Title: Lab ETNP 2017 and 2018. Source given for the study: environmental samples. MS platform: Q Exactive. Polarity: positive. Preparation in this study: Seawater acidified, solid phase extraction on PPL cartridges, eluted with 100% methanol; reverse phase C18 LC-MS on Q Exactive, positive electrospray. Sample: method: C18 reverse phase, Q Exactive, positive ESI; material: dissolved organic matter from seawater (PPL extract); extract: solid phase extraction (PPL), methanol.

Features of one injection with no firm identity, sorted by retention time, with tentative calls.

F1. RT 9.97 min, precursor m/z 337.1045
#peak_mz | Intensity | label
81.0700 | 95 | C6H9+
107.0856 | 104 | C8H11+
109.1013 | 95 | C8H13+
119.0856 | 134 | C9H11+
121.1012 | 113 | C9H13+
123.0805 | 95 | C8H11O+
133.1015 | 120 | C10H13+
145.1009 | 107 | C11H13+
147.1171 | 93 | C11H15+
159.1172 | 100 | C12H15+
161.0963 | 101 | C11H13O+
185.1329 | 105 | C14H17+
189.1272 | 104 | 
199.1117 | 113 | C14H15O+
203.1062 | 91 | C13H15O2+
217.1223 | 138 | C14H17O2+
231.1380 | 93 | 
259.1694 | 100 | 
277.1797 | 101 | 
287.1653 | 95 | 
305.1748 | 90 | 
337.1049 | 999 | C18H18NaO5+ (precursor)
Result: Ion formula probably C18H18NaO5+. A better scan would help confirm this.

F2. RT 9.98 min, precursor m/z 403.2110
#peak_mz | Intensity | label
81.0701 | 85 | C6H9+
93.0700 | 122 | C7H9+
95.0858 | 85 | C7H11+
107.0861 | 106 | C8H11+
109.0652 | 87 | C7H9O+
109.1016 | 83 | C8H13+
119.0862 | 92 | C9H11+
157.1018 | 91 | C12H13+
183.1178 | 101 | C14H15+
185.1331 | 86 | C14H17+
215.1452 | 84 | 
223.1494 | 99 | 
283.1713 | 123 | 
293.1548 | 84 | 
311.1665 | 128 | 
325.1817 | 147 | 
343.1891 | 145 | C21H27O4+ loss of C2H4O2
353.1770 | 96 | 
357.2071 | 93 | C22H29O4+ loss of CH2O2
371.1882 | 135 | 
385.2017 | 108 | C23H29O5+ loss of H2O
403.2122 | 999 | C23H31O6+ (precursor)
Result: Composition C23H31O6+; not identified further.

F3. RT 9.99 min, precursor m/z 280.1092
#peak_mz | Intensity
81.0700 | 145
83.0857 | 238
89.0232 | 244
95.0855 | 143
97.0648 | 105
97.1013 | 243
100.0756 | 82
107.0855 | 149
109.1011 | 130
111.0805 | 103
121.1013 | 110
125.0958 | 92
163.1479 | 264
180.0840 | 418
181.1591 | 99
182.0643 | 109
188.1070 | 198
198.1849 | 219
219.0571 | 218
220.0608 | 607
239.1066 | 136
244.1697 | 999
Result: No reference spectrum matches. No formula scored well. Fragments with one fitting formula: 163.1479 C12H19+, 125.0958 C8H13O+, 121.1013 C9H13+, 111.0805 C7H11O+, 109.1011 C8H13+, 107.0855 C8H11+, 100.0756 C5H10NO+, 97.1013 C7H13+, 97.0648 C6H9O+, 95.0855 C7H11+, 83.0857 C6H11+, 81.0700 C6H9+.

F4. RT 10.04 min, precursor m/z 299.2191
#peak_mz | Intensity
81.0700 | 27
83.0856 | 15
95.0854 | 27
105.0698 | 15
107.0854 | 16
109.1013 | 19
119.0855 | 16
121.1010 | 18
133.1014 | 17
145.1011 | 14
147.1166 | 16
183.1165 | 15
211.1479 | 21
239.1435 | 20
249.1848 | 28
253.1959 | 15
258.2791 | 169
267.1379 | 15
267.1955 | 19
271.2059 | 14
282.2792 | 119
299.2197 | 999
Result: Composition C15H32NaO4+; not identified further. This ion alone may not settle the call.

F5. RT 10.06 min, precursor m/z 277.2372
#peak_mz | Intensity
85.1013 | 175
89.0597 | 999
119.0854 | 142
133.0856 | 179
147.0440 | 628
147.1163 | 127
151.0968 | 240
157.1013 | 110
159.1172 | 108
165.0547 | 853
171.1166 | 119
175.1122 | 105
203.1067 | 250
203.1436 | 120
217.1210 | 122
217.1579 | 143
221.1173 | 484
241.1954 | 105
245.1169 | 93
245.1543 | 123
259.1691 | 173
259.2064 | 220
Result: Composition C15H33O4+; not identified further. A better scan would help confirm this.

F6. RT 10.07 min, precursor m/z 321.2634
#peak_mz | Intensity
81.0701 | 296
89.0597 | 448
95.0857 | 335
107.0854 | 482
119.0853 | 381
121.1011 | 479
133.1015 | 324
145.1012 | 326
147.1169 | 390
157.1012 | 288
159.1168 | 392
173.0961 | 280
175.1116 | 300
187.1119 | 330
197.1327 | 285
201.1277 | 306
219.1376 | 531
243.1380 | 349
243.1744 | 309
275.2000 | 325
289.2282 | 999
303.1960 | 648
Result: Composition C17H37O5+; not identified further. A better scan would help confirm this.

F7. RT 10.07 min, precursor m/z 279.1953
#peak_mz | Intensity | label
81.0701 | 15 | C6H9+
95.0855 | 17 | C7H11+
107.0855 | 15 | C8H11+
109.1012 | 18 | C8H13+
119.0858 | 18 | C9H11+
121.1010 | 16 | C9H13+
135.1167 | 17 | C10H15+
149.0237 | 34 | 
149.0961 | 51 | C10H13O+
159.1167 | 16 | C12H15+
163.1118 | 31 | C11H15O+
167.0705 | 16 | C9H11O3+
191.1063 | 66 | C12H15O2+ loss of C5H12O
205.1584 | 40 | C14H21O+ loss of C3H6O2
219.0569 | 278 | 
219.1744 | 61 | C15H23O+ loss of C2H4O2
223.1328 | 87 | C13H19O3+ loss of C4H8
247.1328 | 16 | 
247.1693 | 29 | C16H23O2+ loss of CH4O
261.1852 | 15 | C17H25O2+ loss of H2O
264.1720 | 30 | C16H24O3+•
279.1956 | 999 | C17H27O3+ (precursor)
Result: Ion formula probably C17H27O3+.

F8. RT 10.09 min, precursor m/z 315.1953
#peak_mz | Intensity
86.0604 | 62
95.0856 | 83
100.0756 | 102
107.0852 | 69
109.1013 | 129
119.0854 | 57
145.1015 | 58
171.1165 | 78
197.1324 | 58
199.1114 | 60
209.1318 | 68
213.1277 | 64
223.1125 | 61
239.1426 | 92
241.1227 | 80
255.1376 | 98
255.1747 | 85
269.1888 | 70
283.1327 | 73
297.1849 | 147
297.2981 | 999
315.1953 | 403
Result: Composition C20H27O3+; not identified further.

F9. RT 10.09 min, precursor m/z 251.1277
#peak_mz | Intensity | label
149.0233 | 999 | C8H5O3+
177.0545 | 156 | C10H9O3+ loss of C4H10O
Result: C14H19O4+; most likely C14H18O4 as [M+H]+. No structure assigned.
Candidates for C14H18O4 [M+H]+, with the chance of each: 2-O-butyl 1-O-ethyl benzene-1,2-dicarboxylate, CCCCOC(=O)c1ccccc1C(=O)OCC: 26%; none of these: 74%

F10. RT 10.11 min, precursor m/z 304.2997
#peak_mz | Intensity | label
91.0542 | 471 | C7H7+
212.2372 | 280 | C14H30N+ loss of C7H8
304.2998 | 999 | C21H38N+ (precursor)
Result: [M]+ of C21H38N: Benzododecinium, CCCCCCCCCCCC[N+](C)(C)Cc1ccccc1, or an isomer much like it.
Candidates for C21H38N [M]+, with the chance of each: Benzododecinium, CCCCCCCCCCCC[N+](C)(C)Cc1ccccc1: 97%; none of these: 3%

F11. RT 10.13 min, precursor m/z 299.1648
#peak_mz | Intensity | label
81.0701 | 29 | 
95.0855 | 26 | 
107.0856 | 27 | 
109.1010 | 28 | 
119.0858 | 27 | 
130.9774 | 109 | 
173.0962 | 29 | 
187.0399 | 809 | C11H7O3+
239.1432 | 40 | C17H19O+ loss of C2H4O2
243.1025 | 153 | C15H15O3+ loss of C4H8
282.2787 | 57 | 
299.1648 | 999 | C19H23O3+ (precursor)
Result: Ion formula probably C19H23O3+. Possibly formed in the source.

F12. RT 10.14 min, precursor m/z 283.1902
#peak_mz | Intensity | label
81.0700 | 380 | C6H9+
85.1014 | 260 | C6H13+
93.0699 | 363 | C7H9+
95.0855 | 899 | C7H11+
107.0856 | 536 | C8H11+
109.1012 | 999 | C8H13+
121.1013 | 611 | C9H13+
123.1168 | 673 | C9H15+
127.1117 | 297 | C8H15O+
135.0806 | 408 | C9H11O+
135.1168 | 437 | C10H15+
139.0753 | 291 | C8H11O2+
149.0960 | 333 | C10H13O+
153.0909 | 342 | C9H13O2+
163.1481 | 582 | C12H19+
165.1639 | 468 | C12H21+
181.0857 | 282 | C10H13O3+
205.1587 | 466 | C14H21O+ loss of C2H6O3
209.1536 | 350 | C13H21O2+ loss of C3H6O2
223.1123 | 794 | 
251.2005 | 344 | 
283.1914 | 496 | C16H27O4+ (precursor)
Result: C16H27O4+; most likely C16H26O4 as [M+H]+. No structure assigned.

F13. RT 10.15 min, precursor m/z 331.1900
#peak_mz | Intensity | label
81.0700 | 154 | C6H9+
83.0857 | 191 | C6H11+
95.0856 | 149 | C7H11+
97.1009 | 153 | C7H13+
100.0757 | 999 | 
107.0852 | 169 | C8H11+
119.0854 | 139 | C9H11+
157.1016 | 137 | C12H13+
159.1174 | 155 | C12H15+
183.1170 | 170 | C14H15+
197.1321 | 145 | C15H17+
211.1487 | 267 | C16H19+
225.1636 | 427 | C17H21+
229.1237 | 214 | 
231.1376 | 210 | C15H19O2+
253.1589 | 235 | C18H21O+ loss of C2H6O3
257.1543 | 280 | C17H21O2+ loss of C3H6O2
271.1690 | 282 | C18H23O2+ loss of C2H4O2
285.1850 | 531 | C19H25O2+ loss of CH2O2
299.1645 | 201 | C19H23O3+ loss of CH4O
313.1800 | 213 | C20H25O3+ loss of H2O
331.1890 | 784 | C20H27O4+ (precursor)
Result: Composition C20H27O4+; not identified further.

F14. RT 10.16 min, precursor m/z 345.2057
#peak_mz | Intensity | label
81.0701 | 119 | C6H9+
95.0856 | 162 | C7H11+
98.0964 | 222 | 
107.0856 | 166 | C8H11+
116.1070 | 320 | 
117.1105 | 122 | 
119.0852 | 142 | C9H11+
121.1010 | 161 | C9H13+
133.1009 | 142 | C10H13+
157.1019 | 154 | C12H13+
171.1167 | 134 | C13H15+
183.1168 | 129 | C14H15+
197.1325 | 131 | C15H17+
211.1116 | 117 | C15H15O+
225.1641 | 117 | C17H21+
267.1737 | 190 | C19H23O+ loss of C2H6O3
285.1487 | 126 | C18H21O3+ loss of C3H8O
285.1848 | 276 | C19H25O2+ loss of C2H4O2
299.2006 | 157 | C20H27O2+ loss of CH2O2
313.1800 | 306 | C20H25O3+ loss of CH4O
327.1956 | 193 | C21H27O3+ loss of H2O
345.2056 | 999 | C21H29O4+ (precursor)
Result: Composition C21H29O4+; not identified further.

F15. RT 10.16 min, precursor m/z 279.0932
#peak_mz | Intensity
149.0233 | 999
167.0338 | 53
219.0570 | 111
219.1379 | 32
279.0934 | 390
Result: Composition C18H16OP+; not identified further. A better scan would help confirm this. Some main peaks are unassigned, so the spectrum may be mixed.

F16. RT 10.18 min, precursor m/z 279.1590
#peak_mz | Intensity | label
81.0701 | 46 | C6H9+
95.0854 | 71 | C7H11+
107.0855 | 80 | C8H11+
109.1013 | 60 | C8H13+
121.1011 | 86 | C9H13+
135.1168 | 50 | C10H15+
145.1012 | 63 | C11H13+
149.0233 | 999 | C8H5O3+
149.0961 | 192 | C10H13O+
163.1117 | 115 | C11H15O+
167.0337 | 45 | C8H7O4+
167.0704 | 90 | C9H11O3+
191.1065 | 247 | C12H15O2+ loss of C4H8O2
205.1587 | 125 | C14H21O+ loss of C2H2O3
219.0571 | 765 | 
219.1396 | 80 | 
219.1743 | 286 | 
223.1328 | 341 | C13H19O3+ loss of C3H4O
233.1896 | 46 | 
247.1691 | 106 | 
261.1851 | 75 | 
264.1716 | 130 | 
Result: C16H23O4+; most likely C16H22O4 as [M+H]+. No structure assigned. Likely class: Benzene and substituted derivatives.
Candidates for C16H22O4 [M+H]+, with the chance of each: Dibutyl phthalate, CCCCOC(=O)c1ccccc1C(=O)OCCCC: 30%; Diisobutyl phthalate, CC(C)COC(=O)c1ccccc1C(=O)OCC(C)C: 5%; di-sec-butyl phthalate, CCC(C)OC(=O)c1ccccc1C(=O)OC(C)CC: 5%; Di-tert-butyl phthalate, CC(C)(C)OC(=O)c1ccccc1C(=O)OC(C)(C)C: 4%; none of these: 56%

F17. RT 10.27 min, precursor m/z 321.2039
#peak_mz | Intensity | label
81.0701 | 157 | C6H9+
93.0698 | 173 | C7H9+
95.0853 | 197 | C7H11+
107.0856 | 341 | C8H11+
109.1012 | 430 | C8H13+
119.0853 | 173 | C9H11+
121.1010 | 267 | C9H13+
123.1168 | 349 | C9H15+
133.1005 | 144 | C10H13+
135.1168 | 164 | C10H15+
145.1013 | 122 | C11H13+
147.1171 | 162 | C11H15+
149.1325 | 923 | C11H17+
159.1172 | 189 | C12H15+
173.1328 | 128 | C13H17+
279.1017 | 129 | 
279.9152 | 186 | 
285.2210 | 194 | 
289.1788 | 151 | 
289.2280 | 175 | 
303.2315 | 684 | 
321.2039 | 999 | C17H30NaO4+ (precursor)
Result: Ion formula probably C17H30NaO4+. This ion alone may not settle the call.

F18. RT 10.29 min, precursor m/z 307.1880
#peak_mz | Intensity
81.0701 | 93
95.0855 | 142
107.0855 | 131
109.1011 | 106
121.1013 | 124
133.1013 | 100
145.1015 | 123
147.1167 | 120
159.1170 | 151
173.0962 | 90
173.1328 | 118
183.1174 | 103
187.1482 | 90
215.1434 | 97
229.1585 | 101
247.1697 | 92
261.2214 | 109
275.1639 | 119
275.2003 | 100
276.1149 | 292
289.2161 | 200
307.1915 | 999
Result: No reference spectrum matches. No formula scored well. Fragments with one fitting formula: 121.1013 C9H13+, 109.1011 C8H13+, 107.0855 C8H11+, 95.0855 C7H11+, 81.0701 C6H9+.

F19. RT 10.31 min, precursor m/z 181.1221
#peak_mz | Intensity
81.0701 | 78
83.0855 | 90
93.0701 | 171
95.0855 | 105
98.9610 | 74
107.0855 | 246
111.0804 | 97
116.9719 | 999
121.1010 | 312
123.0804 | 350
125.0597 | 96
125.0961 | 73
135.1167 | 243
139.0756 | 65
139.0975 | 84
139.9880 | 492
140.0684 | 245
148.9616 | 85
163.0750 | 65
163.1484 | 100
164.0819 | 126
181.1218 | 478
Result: C11H17O2+; most likely C11H16O2 as [M+H]+. No structure assigned.

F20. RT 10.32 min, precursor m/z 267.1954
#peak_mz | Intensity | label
81.0699 | 209 | C6H9+
95.0855 | 305 | C7H11+
98.9841 | 999 | 
107.0854 | 138 | C8H11+
109.1013 | 225 | C8H13+
113.0597 | 163 | C6H9O2+
119.0855 | 241 | C9H11+
121.1013 | 151 | C9H13+
123.1168 | 141 | C9H15+
133.1009 | 190 | C10H13+
137.1325 | 186 | C10H17+
155.0704 | 129 | C8H11O3+
165.1275 | 324 | C11H17O+
167.1065 | 159 | C10H15O2+
207.1171 | 223 | 
207.1740 | 178 | C14H23O+ loss of C2H4O2
211.1328 | 316 | C12H19O3+ loss of C4H8
225.1274 | 403 | 
235.1694 | 278 | C15H23O2+ loss of CH4O
249.1275 | 126 | 
249.1852 | 213 | C16H25O2+ loss of H2O
267.1967 | 255 | C16H27O3+ (precursor)
Result: Composition C16H27O3+; not identified further.

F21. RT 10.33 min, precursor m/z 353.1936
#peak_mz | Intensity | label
81.0702 | 427 | C6H9+
89.0599 | 411 | C4H9O2+
93.0699 | 359 | C7H9+
95.0853 | 705 | C7H11+
105.0699 | 334 | C8H9+
107.0856 | 410 | C8H11+
109.0648 | 293 | C7H9O+
109.1013 | 515 | C8H13+
119.0857 | 455 | C9H11+
121.1013 | 505 | C9H13+
123.0807 | 358 | C8H11O+
131.0859 | 324 | C10H11+
133.1012 | 457 | C10H13+
157.1012 | 397 | C12H13+
159.1168 | 295 | C12H15+
171.1168 | 389 | C13H15+
173.0963 | 469 | C12H13O+
197.1321 | 298 | C15H17+
271.2061 | 290 | 
293.1552 | 303 | 
335.1996 | 392 | 
353.1988 | 999 | 
Result: C17H30NaO6+; most likely C17H30O6 as [M+Na]+. No structure assigned. This ion alone may not settle the call.

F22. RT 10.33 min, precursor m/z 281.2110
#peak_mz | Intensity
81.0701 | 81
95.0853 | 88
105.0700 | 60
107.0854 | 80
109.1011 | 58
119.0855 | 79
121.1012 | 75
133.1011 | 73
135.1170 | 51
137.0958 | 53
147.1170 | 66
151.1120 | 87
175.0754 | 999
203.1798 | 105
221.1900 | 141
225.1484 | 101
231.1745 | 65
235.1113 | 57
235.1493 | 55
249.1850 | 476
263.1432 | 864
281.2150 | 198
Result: Ion formula probably C17H29O3+.
